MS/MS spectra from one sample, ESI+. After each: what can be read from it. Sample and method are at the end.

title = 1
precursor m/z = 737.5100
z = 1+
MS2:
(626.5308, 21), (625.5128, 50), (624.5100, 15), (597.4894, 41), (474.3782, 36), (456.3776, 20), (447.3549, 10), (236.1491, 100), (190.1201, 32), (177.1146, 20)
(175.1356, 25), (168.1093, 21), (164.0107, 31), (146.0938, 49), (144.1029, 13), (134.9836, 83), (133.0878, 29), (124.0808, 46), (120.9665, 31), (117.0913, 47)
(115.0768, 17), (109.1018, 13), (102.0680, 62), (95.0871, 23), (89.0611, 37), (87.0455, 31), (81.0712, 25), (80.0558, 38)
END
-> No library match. No confident formula. Fragments with one fitting formula: 144.1029 C7H14NO2+, 109.1018 C8H13+. Retention 401 s.

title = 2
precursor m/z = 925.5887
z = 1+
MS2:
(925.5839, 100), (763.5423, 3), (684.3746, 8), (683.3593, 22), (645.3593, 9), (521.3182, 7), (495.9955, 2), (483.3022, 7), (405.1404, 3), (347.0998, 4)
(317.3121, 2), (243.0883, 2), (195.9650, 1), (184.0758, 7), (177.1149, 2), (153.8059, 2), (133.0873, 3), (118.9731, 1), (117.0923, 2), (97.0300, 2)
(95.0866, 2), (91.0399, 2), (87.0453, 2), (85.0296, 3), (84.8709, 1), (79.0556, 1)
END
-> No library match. No confident formula. Losses from the precursor: C6H10O5 to 763.5423. Fragments with one fitting formula: 133.0873 C6H13O3+, 117.0923 C6H13O2+, 95.0866 C7H11+, 91.0399 C3H7O3+, 87.0453 C4H7O2+, 85.0296 C4H5O2+. Retention 395 s.

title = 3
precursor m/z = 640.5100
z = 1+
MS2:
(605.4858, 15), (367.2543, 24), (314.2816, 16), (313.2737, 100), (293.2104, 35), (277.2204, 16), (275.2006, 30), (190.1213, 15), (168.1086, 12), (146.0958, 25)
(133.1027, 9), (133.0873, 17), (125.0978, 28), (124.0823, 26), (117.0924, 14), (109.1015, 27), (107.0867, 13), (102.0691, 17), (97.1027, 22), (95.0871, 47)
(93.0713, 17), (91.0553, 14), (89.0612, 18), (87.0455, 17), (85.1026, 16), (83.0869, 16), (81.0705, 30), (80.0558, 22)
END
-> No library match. No confident formula. Fragments with one fitting formula: 133.0873 C6H13O3+, 117.0924 C6H13O2+, 109.1015 C8H13+, 107.0867 C8H11+, 91.0553 C7H7+, 81.0705 C6H9+. Commonly read as 133.0873 (polyethylene glycol unit), though other structures fit. Retention 393 s.

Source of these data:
Source: Zea mays
Acquired on: Q-Exactive
Method: Q-Exactive LC-MS/MS
Health: healthy
Project: 3D-Maize I
